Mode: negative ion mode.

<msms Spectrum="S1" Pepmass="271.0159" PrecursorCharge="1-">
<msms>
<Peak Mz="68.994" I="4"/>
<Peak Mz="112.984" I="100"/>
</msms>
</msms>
Reads as inorganic or metal-containing ion. RT 38.1 min. CE 21.5.

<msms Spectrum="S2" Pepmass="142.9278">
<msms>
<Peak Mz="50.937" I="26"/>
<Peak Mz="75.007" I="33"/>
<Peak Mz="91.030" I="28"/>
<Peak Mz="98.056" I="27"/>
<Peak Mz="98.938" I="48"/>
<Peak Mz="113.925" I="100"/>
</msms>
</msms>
Reads as inorganic or metal-containing ion. The spectrum may be mixed. RT 38.1 min. CE 21.5.

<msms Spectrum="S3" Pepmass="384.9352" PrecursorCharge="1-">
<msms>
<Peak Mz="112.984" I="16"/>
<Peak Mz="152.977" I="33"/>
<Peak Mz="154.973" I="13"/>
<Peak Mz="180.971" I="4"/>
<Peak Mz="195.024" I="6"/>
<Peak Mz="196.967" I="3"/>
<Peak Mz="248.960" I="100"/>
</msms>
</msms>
Reads as inorganic or metal-containing ion. RT 38.1 min. CE 21.5.

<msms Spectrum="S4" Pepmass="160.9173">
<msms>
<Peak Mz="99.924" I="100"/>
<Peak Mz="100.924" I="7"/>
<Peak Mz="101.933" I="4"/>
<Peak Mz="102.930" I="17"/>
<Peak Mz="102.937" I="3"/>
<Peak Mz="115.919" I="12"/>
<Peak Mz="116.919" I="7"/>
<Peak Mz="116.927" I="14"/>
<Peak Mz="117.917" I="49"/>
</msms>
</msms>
Reads as inorganic or metal-containing ion. The spectrum may be mixed. RT 38.1 min. CE 21.5.

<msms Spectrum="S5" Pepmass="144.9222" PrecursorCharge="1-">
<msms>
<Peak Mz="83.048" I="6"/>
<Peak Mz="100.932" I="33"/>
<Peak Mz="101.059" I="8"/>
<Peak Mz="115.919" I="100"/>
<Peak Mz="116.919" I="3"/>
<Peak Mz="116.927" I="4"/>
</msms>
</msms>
Reads as inorganic or metal-containing ion. RT 38.1 min. CE 21.5.

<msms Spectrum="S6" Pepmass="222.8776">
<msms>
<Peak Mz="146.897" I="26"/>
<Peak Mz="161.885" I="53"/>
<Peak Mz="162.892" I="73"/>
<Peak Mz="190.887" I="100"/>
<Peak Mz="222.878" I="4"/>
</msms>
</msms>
Reads as inorganic or metal-containing ion. RT 38.1 min. CE 21.5.

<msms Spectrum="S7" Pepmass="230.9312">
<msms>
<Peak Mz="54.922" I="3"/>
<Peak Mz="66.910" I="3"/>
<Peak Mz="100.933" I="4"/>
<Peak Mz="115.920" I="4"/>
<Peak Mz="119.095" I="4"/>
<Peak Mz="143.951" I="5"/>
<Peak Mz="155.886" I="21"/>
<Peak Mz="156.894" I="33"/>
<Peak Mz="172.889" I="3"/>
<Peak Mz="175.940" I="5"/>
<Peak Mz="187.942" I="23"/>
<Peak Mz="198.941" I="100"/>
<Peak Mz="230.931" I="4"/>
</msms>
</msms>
Reads as inorganic or metal-containing ion. RT 38.1 min. CE 21.5.

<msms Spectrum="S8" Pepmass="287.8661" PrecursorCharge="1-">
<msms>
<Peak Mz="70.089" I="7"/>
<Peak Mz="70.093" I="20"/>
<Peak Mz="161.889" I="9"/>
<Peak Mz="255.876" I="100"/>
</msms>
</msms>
Reads as inorganic or metal-containing ion. RT 38.1 min. CE 21.5.

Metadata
Organism or sample type: Solanum lycopersicum
MS platform: Thermo Q Exactive Plus Orbitrap
Preparation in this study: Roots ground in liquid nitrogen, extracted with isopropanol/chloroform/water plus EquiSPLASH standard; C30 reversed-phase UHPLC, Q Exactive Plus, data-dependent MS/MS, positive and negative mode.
Sample: material: roots; treatment: control (no waterlogging); extract: isopropanol/chloroform/methanol lipid extraction; method: C30 reversed phase, negative mode; strain: Moneymaker
Title: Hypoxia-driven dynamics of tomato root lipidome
